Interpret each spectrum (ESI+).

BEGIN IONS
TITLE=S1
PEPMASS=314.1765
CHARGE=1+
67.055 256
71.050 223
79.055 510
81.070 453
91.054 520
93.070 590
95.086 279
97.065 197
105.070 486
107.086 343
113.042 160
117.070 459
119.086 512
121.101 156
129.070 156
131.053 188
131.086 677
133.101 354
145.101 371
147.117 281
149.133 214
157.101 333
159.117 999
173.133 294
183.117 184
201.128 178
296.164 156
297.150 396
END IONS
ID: Losses from the precursor: NH3 to 297.150. Candidate ion formulas, none certain: C19H24NO3+ (100% of fragment height); C14H29NNaO3S+ (100% of fragment height). The first would be C19H23NO3 as [M+H]+. Assuming C19H24NO3+: peaks explained: 297.150 C19H21O3+, 296.164 C19H22NO2+, 201.128 C14H17O+, 183.117 C14H15+, 173.133 C13H17+, 159.117 C12H15+, 157.101 C12H13+, 149.133 C11H17+, 147.117 C11H15+, 145.101 C11H13+, 133.101 C10H13+, 131.086 C10H11+, 129.070 C10H9+, 121.101 C9H13+, 119.086 C9H11+, 117.070 C9H9+, 107.086 C8H11+, 105.070 C8H9+, 97.065 C6H9O+, 95.086 C7H11+, 93.070 C7H9+, 91.054 C7H7+, 81.070 C6H9+, 79.055 C6H7+, 71.050 C4H7O+, 67.055 C5H7+. Observed at 3.0 min.

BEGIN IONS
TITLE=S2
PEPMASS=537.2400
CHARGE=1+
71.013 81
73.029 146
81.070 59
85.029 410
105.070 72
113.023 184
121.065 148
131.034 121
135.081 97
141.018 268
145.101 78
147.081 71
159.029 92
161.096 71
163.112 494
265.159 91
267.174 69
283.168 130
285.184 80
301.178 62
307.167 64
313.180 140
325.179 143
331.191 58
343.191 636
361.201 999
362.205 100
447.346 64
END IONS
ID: Fragments with one fitting formula: 145.101 C11H13+, 113.023 C5H5O3+, 105.070 C8H9+, 85.029 C4H5O2+, 81.070 C6H9+, 73.029 C3H5O2+, 71.013 C3H3O2+. Observed at 3.0 min.

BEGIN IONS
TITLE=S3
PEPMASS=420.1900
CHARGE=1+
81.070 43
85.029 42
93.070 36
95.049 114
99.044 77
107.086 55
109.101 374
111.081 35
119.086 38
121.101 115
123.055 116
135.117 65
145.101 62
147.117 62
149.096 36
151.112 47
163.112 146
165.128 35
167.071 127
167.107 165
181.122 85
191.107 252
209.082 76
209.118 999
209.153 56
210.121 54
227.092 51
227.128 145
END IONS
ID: Fragments with one fitting formula: 147.117 C11H15+, 145.101 C11H13+, 135.117 C10H15+, 121.101 C9H13+, 109.101 C8H13+, 107.086 C8H11+. Observed at 3.0 min.

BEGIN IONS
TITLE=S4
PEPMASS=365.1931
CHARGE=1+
81.070 30
84.081 999 C5H10N+
95.086 108 C7H11+
121.065 66 C8H9O+
123.081 697 C8H11O+
129.102 41 C6H13N2O+
130.086 193 C6H12NO2+
147.113 124 C6H15N2O2+
163.112 36
171.084 485 C9H15OS+ (C7H18N2O2S lost)
206.154 66 C13H20NO+ (C3H13NO2S2 lost)
219.088 800 C10H19OS2+ (C6H14N2O2 lost)
220.091 36
254.157 312 C14H24NOS+ (C2H9NO2S lost)
269.189 104
302.160 66 C15H28NOS2+ (CH5NO2 lost)
317.189 250 C15H29N2O3S+ (CH4S lost)
365.193 526 C16H33N2O3S2+ (precursor)
END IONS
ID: Likely formula C16H32N2O3S2 ([M+H]+, ion C16H33N2O3S2+). Likely class: Carboxylic acids and derivatives. Estimated probability 0.78. Observed at 3.0 min.
Candidates for C16H32N2O3S2 [M+H]+, with the chance of each: CSCCC(CCCCC(=O)NCCCCC(N)C(=O)O)SC (in silico), p=18%; none of these, p=82%

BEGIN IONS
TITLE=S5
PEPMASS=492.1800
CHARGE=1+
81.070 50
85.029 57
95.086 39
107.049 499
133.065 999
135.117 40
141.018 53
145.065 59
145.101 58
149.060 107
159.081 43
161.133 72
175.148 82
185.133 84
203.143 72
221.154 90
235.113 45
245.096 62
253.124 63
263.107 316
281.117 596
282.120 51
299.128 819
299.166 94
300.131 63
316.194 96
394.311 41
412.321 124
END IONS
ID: Fragments with one fitting formula: 161.133 C12H17+, 145.101 C11H13+, 85.029 C4H5O2+. Observed at 3.0 min.

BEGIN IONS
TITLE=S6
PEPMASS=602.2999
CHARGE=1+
84.045 165 C4H6NO+
98.060 49 C5H8NO+
126.055 638 C6H8NO2+
133.101 128 C10H13+
138.055 999 C7H8NO2+
144.066 208 C6H10NO3+
145.101 32
168.066 336 C8H10NO3+
186.076 310 C8H12NO4+
204.087 673 C8H14NO5+
283.242 68 C21H31+
END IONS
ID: Best ion formula, uncertain: C29H48NO10S+. Estimated probability 0.61. Observed at 3.0 min.

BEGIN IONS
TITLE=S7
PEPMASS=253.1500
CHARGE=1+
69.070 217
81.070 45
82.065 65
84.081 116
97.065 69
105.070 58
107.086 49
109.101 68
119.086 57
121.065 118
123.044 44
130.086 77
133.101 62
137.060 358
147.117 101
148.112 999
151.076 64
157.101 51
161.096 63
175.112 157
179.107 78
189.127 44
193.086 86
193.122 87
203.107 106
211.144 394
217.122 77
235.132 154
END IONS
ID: Fragments with one fitting formula: 148.112 C10H14N+, 84.081 C5H10N+, 82.065 C5H8N+. Observed at 3.0 min.

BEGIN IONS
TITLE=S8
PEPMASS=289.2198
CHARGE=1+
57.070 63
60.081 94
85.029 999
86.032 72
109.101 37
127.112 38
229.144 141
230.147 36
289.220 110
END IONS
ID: Best ion formula, uncertain: C15H30NO4+. What was isolated is the M+1 isotope of that ion. Estimated probability 0.74. Observed at 3.1 min.

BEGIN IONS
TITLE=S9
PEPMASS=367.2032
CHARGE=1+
58.066 55 C3H8N+
81.070 15 C6H9+
84.081 11 C5H10N+
85.029 16 C4H5O2+
95.086 12 C7H11+
107.086 9 C8H11+
121.065 13 C8H9O+
122.097 101 C8H12N+
131.070 23 C6H11O3+
147.117 11 C11H15+
151.076 10 C9H11O2+
165.091 13 C10H13O2+
174.092 37 C11H12NO+ (C11H15NO2 lost)
184.097 11 C9H14NO3+ (C13H13N lost)
191.106 16 C12H15O2+ (C10H12N2O lost)
197.081 210
198.092 57 C13H12NO+ (C9H15NO2 lost)
226.087 27 C14H12NO2+ (C8H15NO lost)
237.066 39 C14H9N2O2+ (C8H18O lost)
258.113 104 C15H16NO3+ (C7H11N lost)
270.113 13 C16H16NO3+ (C6H11N lost)
270.193 14
296.129 10 C18H18NO3+ (C4H9N lost)
307.144 34 C19H19N2O2+ (C3H8O lost)
307.180 52 C20H23N2O+ (C2H4O2 lost)
335.176 213 C21H23N2O2+ (CH4O lost)
336.179 24
367.203 999 C22H27N2O3+ (precursor)
END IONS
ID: Likely formula C22H26N2O3 ([M+H]+, ion C22H27N2O3+). Estimated probability 0.85. Observed at 3.1 min.
Candidates, with the chance of each: 16-methoxy-tabersonine, CCC12C=CCN3CCC4(C(=C(C(=O)OC)C1)Nc1cc(OC)ccc14)C32 as [M+H]+, p=30%; Melodinine N, CCC12C=CCN3CCC4(C(=C(C(=O)OC)C1)Nc1cc(O)c(C)cc14)C32 as [M+H]+, p=5%; Isovoacristine, COC(=O)C12CC3CC(C(C)O)C1N(CCc1c2[nH]c2cc(OC)ccc12)C3 as [M+H-H2O]+, p=3%; none of these, p=62%

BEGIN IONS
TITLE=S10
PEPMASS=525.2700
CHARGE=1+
85.029 139 C4H5O2+
95.086 46 C7H11+
107.086 40 C8H11+
113.023 39
113.060 94 C6H9O2+
125.060 57 C7H9O2+
131.034 40 C5H7O4+
141.018 469 C6H5O4+
145.101 42 C11H13+
147.117 49 C11H15+
149.133 54 C11H17+
159.029 141 C6H7O5+
161.096 82 C11H13O+
175.112 44 C12H15O+
175.148 73 C13H19+
201.164 50 C15H21+
241.195 39
253.195 155 C19H25+
269.190 98 C19H25O+
271.206 278 C19H27O+
283.205 75 C20H27O+
287.200 215 C19H27O2+
295.205 142 C21H27O+
305.211 41 C19H29O3+
313.216 211 C21H29O2+
331.227 468 C21H31O3+ (C6H10O7 lost)
349.238 999 C21H33O4+ (C6H8O6 lost)
350.241 67
END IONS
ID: [M+H]+ of C27H40O10; a weak lead is CC12CC(=O)C3C(CCC4CC(O)CCC43C)C1CCC2C(=O)COC1OC(C(=O)O)C(O)C(O)C1O or something close to it. Likely class: Steroids and steroid derivatives. Estimated probability 0.51. Observed at 3.1 min.
Candidates for C27H40O10 [M+H]+, with the chance of each: CC12CC(=O)C3C(CCC4CC(O)CCC43C)C1CCC2C(=O)COC1OC(C(=O)O)C(O)C(O)C1O, p=28%; none of these, p=72%

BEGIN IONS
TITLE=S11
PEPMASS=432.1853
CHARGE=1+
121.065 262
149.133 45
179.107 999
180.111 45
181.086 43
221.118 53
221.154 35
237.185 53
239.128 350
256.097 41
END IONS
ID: Candidate ion formulas, none certain: C23H30NO5S+ (93% of fragment height). Observed at 3.1 min.

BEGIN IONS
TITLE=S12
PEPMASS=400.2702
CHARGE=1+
60.081 161 C3H10N+
67.055 42 C5H7+
69.070 31 C5H9+
79.054 57 C6H7+
81.070 102 C6H9+
85.029 97 C4H5O2+
85.065 27
91.054 44 C7H7+
93.070 126 C7H9+
95.086 145 C7H11+
97.065 176 C6H9O+
105.070 147 C8H9+
119.086 103 C9H11+
121.101 273 C9H13+
133.101 158 C10H13+
135.117 62 C10H15+
144.102 82 C7H14NO2+
145.050 24
161.133 759 C12H17+
162.136 33
179.143 84 C12H19O+
185.133 23
197.154 175 C12H21O2+
221.154 74 C14H21O2+ (C7H17NO4 lost)
239.164 47 C14H23O3+ (C7H15NO3 lost)
400.270 999 C21H38NO6+ (precursor)
END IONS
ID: A weak lead: CAR 14:2;O2, C21H37NO6, [M+H]+. Estimated probability 0.59. Observed at 3.1 min.

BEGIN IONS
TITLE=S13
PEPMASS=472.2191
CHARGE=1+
127.076 30
141.018 70 C6H5O4+
165.091 999 C10H13O2+
166.095 38
261.149 152 C16H21O3+
279.159 199 C16H23O4+ (C6H11NO6 lost)
295.187 133
296.191 50
END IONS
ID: Likely alpha-CEHC glucuronide, Cc1c(C)c2c(c(C)c1OC1OC(C(=O)O)C(O)C(O)C1O)CCC(C)(CCC(=O)O)O2 or a close isomer (C22H30O10, [M+NH4]+). Likely class: Organooxygen compounds. Estimated probability 0.86. Observed at 3.1 min.
Candidates for C22H30O10 [M+NH4]+, with the chance of each: alpha-CEHC glucuronide, Cc1c(C)c2c(c(C)c1OC1OC(C(=O)O)C(O)C(O)C1O)CCC(C)(CCC(=O)O)O2, p=36%; none of these, p=64%

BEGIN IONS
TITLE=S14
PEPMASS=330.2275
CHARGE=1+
60.081 170 C3H10N+
67.055 251 C5H7+
81.070 45 C6H9+
85.029 233 C4H5O2+
91.054 37 C7H7+
93.070 32
105.070 51 C8H9+
107.086 35
109.065 38 C7H9O+
109.101 908 C8H13+
127.112 612 C8H15O+
133.065 43 C9H9O+ (C8H23NO4 lost)
133.101 37 C10H13+ (C7H19NO5 lost)
144.102 48 C7H14NO2+ (C10H18O3 lost)
145.050 45 C6H9O4+ (C11H23NO lost)
147.117 38 C11H15+ (C6H17NO5 lost)
151.112 46 C10H15O+ (C7H17NO4 lost)
157.101 59 C12H13+ (C5H19NO5 lost)
171.117 124 C13H15+ (C4H17NO5 lost)
175.112 65 C12H15O+ (C5H17NO4 lost)
189.127 87
199.112 56 C14H15O+ (C3H17NO4 lost)
217.123 143 C14H17O2+ (C3H15NO3 lost)
235.133 84 C14H19O3+ (C3H13NO2 lost)
271.154 84 C14H23O5+ (C3H9N lost)
271.205 44
313.146 73
330.228 999 C17H32NO5+ (precursor)
END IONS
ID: Likely formula C17H31NO5 ([M+H]+, ion C17H32NO5+). Estimated probability 0.86. Observed at 3.1 min.

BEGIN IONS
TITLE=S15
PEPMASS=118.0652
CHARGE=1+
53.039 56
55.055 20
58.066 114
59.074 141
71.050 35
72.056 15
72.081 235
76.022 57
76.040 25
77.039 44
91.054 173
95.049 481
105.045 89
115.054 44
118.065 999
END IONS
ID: The ion is C8H8N+. Observed at 3.1 min.

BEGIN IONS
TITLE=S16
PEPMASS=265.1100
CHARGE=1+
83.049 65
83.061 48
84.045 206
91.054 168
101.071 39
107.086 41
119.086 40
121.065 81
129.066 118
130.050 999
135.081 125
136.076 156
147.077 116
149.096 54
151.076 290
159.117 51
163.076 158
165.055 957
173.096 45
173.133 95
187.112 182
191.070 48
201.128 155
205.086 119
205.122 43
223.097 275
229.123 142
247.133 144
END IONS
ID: The ion is C11H21O5S+. This ion alone may not settle the call. Some main peaks are unassigned, so the spectrum may be mixed. Observed at 3.1 min.

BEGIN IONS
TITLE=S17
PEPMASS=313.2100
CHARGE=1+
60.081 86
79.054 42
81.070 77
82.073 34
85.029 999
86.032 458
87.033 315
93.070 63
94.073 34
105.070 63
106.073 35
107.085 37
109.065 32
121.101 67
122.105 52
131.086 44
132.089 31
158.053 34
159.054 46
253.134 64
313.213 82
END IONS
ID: Fragments with one fitting formula: 105.070 C8H9+, 93.070 C7H9+, 85.029 C4H5O2+, 81.070 C6H9+, 60.081 C3H10N+. Commonly read as 85.029 (the acylcarnitine marker), though other structures fit. Observed at 3.2 min.

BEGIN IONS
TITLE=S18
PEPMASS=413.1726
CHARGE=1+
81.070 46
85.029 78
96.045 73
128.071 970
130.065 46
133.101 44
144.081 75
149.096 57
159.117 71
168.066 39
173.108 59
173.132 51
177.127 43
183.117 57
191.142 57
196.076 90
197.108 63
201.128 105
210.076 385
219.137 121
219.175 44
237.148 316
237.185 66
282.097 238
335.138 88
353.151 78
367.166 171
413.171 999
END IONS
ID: Losses from the precursor: CH2O2 to 367.166. Fragments with one fitting formula: 173.132 C13H17+, 159.117 C12H15+, 144.081 C10H10N+, 85.029 C4H5O2+. Candidate ion formulas, none certain: C22H25N2O6+ (92% of fragment height). Observed at 3.2 min.

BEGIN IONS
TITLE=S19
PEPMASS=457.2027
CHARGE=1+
81.070 33
85.029 51 C4H5O2+
95.086 34
105.070 33
119.085 31
133.101 30
151.076 98 C9H11O2+
165.092 51 C10H13O2+
167.070 45 C9H11O3+
203.143 38
245.154 42 C16H21O2+
247.133 41 C15H19O3+
263.164 135 C16H23O3+ (C4H11NaO7 lost)
280.157 43
281.172 999 C14H26NaO4+ (C6H8O6 lost)
281.225 39
282.176 50
457.205 170 C20H34NaO10+ (precursor)
END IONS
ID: Best ion formula, uncertain: C20H34NaO10+. Estimated probability 0.66. Observed at 3.2 min.

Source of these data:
Species: Homo sapiens
Acquired on: Q Exactive
Sample: method: C18 positive ESI, Q Exactive; clinical group: healthy; extract: methanol; material: urine
Data set: Amerindians UrbanizationGradient
